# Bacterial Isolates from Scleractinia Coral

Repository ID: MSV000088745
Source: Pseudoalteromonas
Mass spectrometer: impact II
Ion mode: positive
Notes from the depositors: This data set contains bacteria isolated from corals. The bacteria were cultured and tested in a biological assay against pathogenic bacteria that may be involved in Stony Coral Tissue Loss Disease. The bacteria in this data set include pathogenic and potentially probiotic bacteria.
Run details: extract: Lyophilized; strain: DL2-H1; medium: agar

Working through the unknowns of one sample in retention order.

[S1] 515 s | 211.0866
(211.0865 999) C13H11N2O+ (precursor)
(169.0762 566) C11H9N2+
(193.0761 479) C13H9N2+
(167.0606 97) C11H7N2+
(115.0546 34) C9H7+
Likely 1-acetyl beta carboline, CC(=O)c1nccc2c1[nH]c1ccccc12 (C13H10N2O, [M+H]+).
Candidates for C13H10N2O [M+H]+, with the chance of each: 0.74 1-acetyl beta carboline, CC(=O)c1nccc2c1[nH]c1ccccc12; 0.05 1-(3H-benzo[e]benzimidazol-2-yl)ethanone, CC(=O)c1nc2c(ccc3ccccc32)[nH]1; 0.21 other

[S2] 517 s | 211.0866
(211.0861 999) C13H11N2O+ (precursor)
(169.0756 546) C11H9N2+
(193.0755 449) C13H9N2+
(167.0595 95) C11H7N2+
(115.0546 28) C9H7+
Likely 1-acetyl beta carboline, CC(=O)c1nccc2c1[nH]c1ccccc12 (C13H10N2O, [M+H]+).
Candidates for C13H10N2O [M+H]+, with the chance of each: 0.74 1-acetyl beta carboline, CC(=O)c1nccc2c1[nH]c1ccccc12; 0.05 1-(3H-benzo[e]benzimidazol-2-yl)ethanone, CC(=O)c1nc2c(ccc3ccccc32)[nH]1; 0.21 other

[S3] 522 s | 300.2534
(114.1278 999) C7H16N+
(300.2536 151) C17H34NO3+ (precursor)
(100.1124 105) C6H14N+
C17H34NO3+; most likely C17H33NO3 as [M+H]+. No structure assigned.
Candidates for C17H33NO3 [M+H]+, with the chance of each: 0.07 2-(7-methyloctanoylamino)octanoic acid, CCCCCCC(NC(=O)CCCCCC(C)C)C(=O)O; 0.04 3-[[(Z)-2-hydroxyoct-2-enyl]-dipropylazaniumyl]propanoate, CCCCCC=C(O)C[N+](CCC)(CCC)CCC(=O)[O-]; 0.89 other
